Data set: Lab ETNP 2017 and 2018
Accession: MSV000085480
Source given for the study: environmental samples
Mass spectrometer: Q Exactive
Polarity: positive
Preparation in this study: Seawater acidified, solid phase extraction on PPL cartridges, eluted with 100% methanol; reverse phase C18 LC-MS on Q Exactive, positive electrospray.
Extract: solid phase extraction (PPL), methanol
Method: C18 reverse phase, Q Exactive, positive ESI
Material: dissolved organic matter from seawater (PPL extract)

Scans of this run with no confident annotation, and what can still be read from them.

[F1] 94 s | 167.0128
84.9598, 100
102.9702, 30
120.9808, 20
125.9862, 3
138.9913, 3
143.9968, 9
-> Reads as inorganic or metal-containing ion.

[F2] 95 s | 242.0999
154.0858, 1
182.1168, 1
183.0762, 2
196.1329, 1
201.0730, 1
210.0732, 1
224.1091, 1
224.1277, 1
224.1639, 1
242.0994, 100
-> Ion formula probably C9H17NNaO5+. This scan alone may not settle the call.

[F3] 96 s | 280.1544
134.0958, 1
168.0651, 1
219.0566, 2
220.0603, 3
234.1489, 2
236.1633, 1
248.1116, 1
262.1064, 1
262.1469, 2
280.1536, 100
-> Ion formula probably C15H22NO4+.

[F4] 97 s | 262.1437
126.0548, 1 C6H8NO2+
152.0711, 2 C8H10NO2+
170.0809, 1 C8H12NO3+ (C7H8 lost)
184.0972, 1 C9H14NO3+ (C6H6 lost)
200.1440, 1 C14H18N+ (CH2O3 lost)
216.1028, 2 C13H14NO2+ (C2H6O lost)
216.1380, 2 C14H18NO+ (CH2O2 lost)
218.1173, 1 C13H16NO2+ (C2H4O lost)
244.1343, 3
262.1442, 100 C15H20NO3+ precursor
-> The ion is C15H20NO3+.
Possible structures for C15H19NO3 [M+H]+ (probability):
O=C1CC2C(=CCN3C(=O)CC4CCCCC423)CO1 (0.31)
Ximoprofen, CC(C(=O)O)c1ccc(C2CCCC(=NO)C2)cc1 (0.05)
Sterostrein N, CC1(C)CC2C(O)(C1)C(=O)c1cnccc1C2(C)O (0.05)
other (0.59)

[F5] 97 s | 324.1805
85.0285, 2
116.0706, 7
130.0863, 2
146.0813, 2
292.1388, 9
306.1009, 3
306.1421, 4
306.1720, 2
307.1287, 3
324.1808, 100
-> Ion formula probably C17H26NO5+. This scan alone may not settle the call.

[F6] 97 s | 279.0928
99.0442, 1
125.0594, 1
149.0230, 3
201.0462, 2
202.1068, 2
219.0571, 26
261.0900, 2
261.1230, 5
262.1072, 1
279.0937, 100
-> Ion formula probably C18H16OP+.

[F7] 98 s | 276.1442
98.0601, 86 C5H8NO+
148.0758, 15 C9H10NO+
184.0973, 12 C9H14NO3+ (C3H8O3 lost)
198.1123, 100 C10H16NO3+ (C2H6O3 lost)
226.1067, 23 C11H16NO4+ (CH6O2 lost)
230.1184, 19
232.1323, 11
244.1180, 25 C11H18NO5+ (CH4O lost)
258.1118, 19
258.1512, 13
-> Ion formula probably C12H22NO6+.

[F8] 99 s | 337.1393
169.0496, 3 C8H9O4+
291.0973, 6 C14H15N2O5+ (C2H6O lost)
291.1328, 5
293.1498, 3 C15H21N2O4+ (CO2 lost)
301.1161, 3
319.0916, 12
319.1284, 15 C16H19N2O5+ (H2O lost)
319.1667, 4
320.1154, 6
337.1409, 100 C16H21N2O6+ precursor
-> Ion C16H21N2O6+, likely [M+H]+ of C16H20N2O6; structure open.

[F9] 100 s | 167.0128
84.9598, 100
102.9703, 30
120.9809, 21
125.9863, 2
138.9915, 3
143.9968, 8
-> Reads as inorganic or metal-containing ion.

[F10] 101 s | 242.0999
129.1018, 2
182.0804, 2 C9H12NO3+ (H5NaO2 lost)
182.1173, 2
201.0736, 8 C7H14NaO5+ (C2H3N lost)
224.0901, 3 C9H15NNaO4+ (H2O lost)
224.1084, 3
224.1269, 2
224.1422, 2
224.1639, 4
242.0999, 100 C9H17NNaO5+ precursor
-> Ion formula probably C9H17NNaO5+. This scan alone may not settle the call.

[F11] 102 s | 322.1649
125.0598, 3 C7H9O2+
132.0657, 3 C5H10NO3+
146.0812, 4 C6H12NO3+
181.0497, 3 C9H9O4+
276.1307, 2
277.1184, 4
304.0742, 7
304.1253, 4
305.1137, 3
322.1658, 100 C17H24NO5+ precursor
-> Ion formula probably C17H24NO5+.

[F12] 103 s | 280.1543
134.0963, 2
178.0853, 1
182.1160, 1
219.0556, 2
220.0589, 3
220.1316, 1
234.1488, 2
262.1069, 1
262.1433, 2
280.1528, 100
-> Ion formula probably C15H22NO4+.

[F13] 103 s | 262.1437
111.0441, 1 C6H7O2+
126.0549, 1 C6H8NO2+
152.0706, 1 C8H10NO2+
202.0870, 1 C12H12NO2+ (C3H8O lost)
216.1024, 1 C13H14NO2+ (C2H6O lost)
216.1386, 1 C14H18NO+ (CH2O2 lost)
218.1171, 1 C13H16NO2+ (C2H4O lost)
230.1024, 1
244.1349, 2
262.1443, 100 C15H20NO3+ precursor
-> The ion is C15H20NO3+.

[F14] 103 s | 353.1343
289.1166, 13
291.1342, 9 C15H19N2O4+ (CH2O3 lost)
307.0909, 9
307.1290, 17 C15H19N2O5+ (CH2O2 lost)
317.1102, 12
335.0839, 12
335.1232, 43 C16H19N2O6+ (H2O lost)
335.1624, 8
336.1112, 13
353.1346, 100 C16H21N2O7+ precursor
-> Ion formula probably C16H21N2O7+.

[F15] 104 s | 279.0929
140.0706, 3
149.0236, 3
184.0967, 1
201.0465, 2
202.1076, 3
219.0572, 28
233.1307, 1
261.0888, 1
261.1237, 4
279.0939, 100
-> Ion formula probably C18H16OP+.

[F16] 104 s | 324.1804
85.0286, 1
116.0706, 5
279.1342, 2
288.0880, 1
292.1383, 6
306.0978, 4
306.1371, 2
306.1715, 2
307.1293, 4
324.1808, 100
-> Ion formula probably C17H26NO5+. This scan alone may not settle the call.

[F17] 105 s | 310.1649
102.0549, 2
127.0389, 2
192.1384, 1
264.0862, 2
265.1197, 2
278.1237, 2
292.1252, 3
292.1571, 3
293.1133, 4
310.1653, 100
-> Ion formula probably C16H24NO5+. This scan alone may not settle the call.

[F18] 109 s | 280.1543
134.0964, 3 C9H12N+
178.0861, 2 C10H12NO2+
219.0566, 2
220.0605, 4
220.1339, 1 C13H18NO2+ (C2H4O2 lost)
234.1132, 1 C13H16NO3+ (C2H6O lost)
234.1482, 2 C14H20NO2+ (CH2O2 lost)
262.1099, 2
262.1451, 3
280.1552, 100 C15H22NO4+ precursor
-> Ion formula probably C15H22NO4+.

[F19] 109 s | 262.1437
126.0551, 2 C6H8NO2+
152.0699, 1 C8H10NO2+
194.0806, 1 C10H12NO3+ (C5H8 lost)
202.0858, 1 C12H12NO2+ (C3H8O lost)
212.0909, 1
216.1024, 1 C13H14NO2+ (C2H6O lost)
218.1172, 1 C13H16NO2+ (C2H4O lost)
230.1026, 3
244.1336, 3 C15H18NO2+ (H2O lost)
262.1434, 100 C15H20NO3+ precursor
-> The ion is C15H20NO3+.

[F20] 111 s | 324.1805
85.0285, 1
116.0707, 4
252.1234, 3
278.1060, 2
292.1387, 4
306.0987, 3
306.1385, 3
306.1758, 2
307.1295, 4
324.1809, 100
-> Ion formula probably C17H26NO5+. This scan alone may not settle the call.

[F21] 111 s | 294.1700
126.0548, 2 C6H8NO2+
139.0389, 1 C7H7O3+
152.0703, 1 C8H10NO2+
244.1171, 2
249.1239, 1
262.1291, 2
276.0887, 2
276.1253, 1
277.1192, 2
294.1706, 100 C16H24NO4+ precursor
-> Ion formula probably C16H24NO4+.

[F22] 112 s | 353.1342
289.1158, 14 C12H19NO7+•
307.0900, 9
307.1288, 15 C15H19N2O5+ (CH2O2 lost)
317.1109, 13
318.0980, 9 C16H16NO6+ (H2O + NH3 lost)
335.0828, 9
335.1231, 39 C16H19N2O6+ (H2O lost)
335.1610, 11
336.1088, 13 C16H18NO7+ (NH3 lost)
353.1344, 100 C16H21N2O7+ precursor
-> Ion formula probably C16H21N2O7+.

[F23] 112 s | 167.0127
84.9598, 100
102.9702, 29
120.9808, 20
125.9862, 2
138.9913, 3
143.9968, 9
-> Reads as inorganic or metal-containing ion.

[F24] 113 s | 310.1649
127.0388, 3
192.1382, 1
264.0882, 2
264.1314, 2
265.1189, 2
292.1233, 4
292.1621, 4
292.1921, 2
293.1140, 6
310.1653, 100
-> Ion formula probably C16H24NO5+. This scan alone may not settle the call.

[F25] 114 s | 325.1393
140.0705, 9 C7H10NO2+
168.0653, 14 C8H10NO3+
218.1176, 8 C13H16NO2+
237.0881, 11
279.1346, 14 C14H19N2O4+ (CH2O2 lost)
289.1183, 23 C15H17N2O4+ (2 H2O lost)
307.0919, 14
307.1289, 37 C15H19N2O5+ (H2O lost)
308.1152, 11
325.1407, 100 C15H21N2O6+ precursor
-> Ion C15H21N2O6+, likely [M+H]+ of C15H20N2O6; structure open.

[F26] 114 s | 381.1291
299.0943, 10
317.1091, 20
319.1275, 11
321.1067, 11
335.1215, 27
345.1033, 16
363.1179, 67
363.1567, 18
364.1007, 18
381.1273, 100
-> The ion is C17H21N2O8+. This scan alone may not settle the call.

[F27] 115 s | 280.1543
134.0965, 2 C9H12N+
178.0862, 1 C10H12NO2+
219.0573, 1
220.0601, 3
220.1332, 1 C13H18NO2+ (C2H4O2 lost)
234.1485, 3 C14H20NO2+ (CH2O2 lost)
262.1085, 2
262.1440, 3 C15H20NO3+ (H2O lost)
263.1028, 1
280.1552, 100 C15H22NO4+ precursor
-> The ion is C15H22NO4+.

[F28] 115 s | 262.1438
84.0442, 1 C4H6NO+
126.0549, 2 C6H8NO2+
138.0547, 1 C7H8NO2+
152.0707, 2 C8H10NO2+
188.0918, 2
212.0921, 2
216.1382, 1 C14H18NO+ (CH2O2 lost)
230.1021, 4
244.1338, 3 C15H18NO2+ (H2O lost)
262.1433, 100 C15H20NO3+ precursor
-> The ion is C15H20NO3+.

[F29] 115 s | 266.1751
127.0388, 1 C6H7O3+
180.1384, 2 C11H18NO+ (C4H6O2 lost)
220.0970, 1
220.1327, 2 C13H18NO2+ (C2H6O lost)
222.1491, 1 C13H20NO2+ (C2H4O lost)
248.0927, 1
248.1268, 3
248.1637, 2 C15H22NO2+ (H2O lost)
249.1240, 1
266.1752, 100 C15H24NO3+ precursor
-> Ion formula probably C15H24NO3+.

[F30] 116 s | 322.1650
130.0865, 3 C6H12NO2+
135.0440, 3 C8H7O2+
194.1182, 3 C11H16NO2+
195.0650, 3 C10H11O4+
277.1167, 4
304.0817, 4
304.1225, 6
304.1568, 3
305.1143, 4
322.1657, 100 C17H24NO5+ precursor
-> Ion formula probably C17H24NO5+.

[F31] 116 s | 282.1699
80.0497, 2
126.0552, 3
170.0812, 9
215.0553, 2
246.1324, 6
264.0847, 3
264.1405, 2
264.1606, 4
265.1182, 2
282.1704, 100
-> Ion formula probably C15H24NO4+.

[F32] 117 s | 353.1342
289.1170, 11
291.1366, 9
307.0894, 7
307.1300, 17
317.1127, 15 C16H17N2O5+ (2 H2O lost)
335.0847, 7
335.1238, 54 C16H19N2O6+ (H2O lost)
335.1620, 12
336.1074, 14 C16H18NO7+ (NH3 lost)
353.1350, 100 C16H21N2O7+ precursor
-> Ion formula probably C16H21N2O7+.

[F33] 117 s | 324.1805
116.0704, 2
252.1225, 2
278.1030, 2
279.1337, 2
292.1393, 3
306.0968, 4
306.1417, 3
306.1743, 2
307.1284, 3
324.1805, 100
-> Ion formula probably C17H26NO5+. This scan alone may not settle the call.

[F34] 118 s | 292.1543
83.0493, 1 C5H7O+
116.0705, 1 C5H10NO2+
232.1339, 1 C14H18NO2+ (C2H4O2 lost)
246.1129, 1 C14H16NO3+ (C2H6O lost)
246.1493, 1 C15H20NO2+ (CH2O2 lost)
274.1052, 4
274.1445, 4 C16H20NO3+ (H2O lost)
275.1042, 1
275.1408, 1
292.1554, 100 C16H22NO4+ precursor
-> Ion C16H22NO4+, likely [M+H]+ of C16H21NO4; structure open.
Possible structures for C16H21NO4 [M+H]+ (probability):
4-cyano-4-(3,4-dimethoxyphenyl)-5-methylhexanoic acid, COc1ccc(C(C#N)(CCC(=O)O)C(C)C)cc1OC (0.15)
other (0.85)
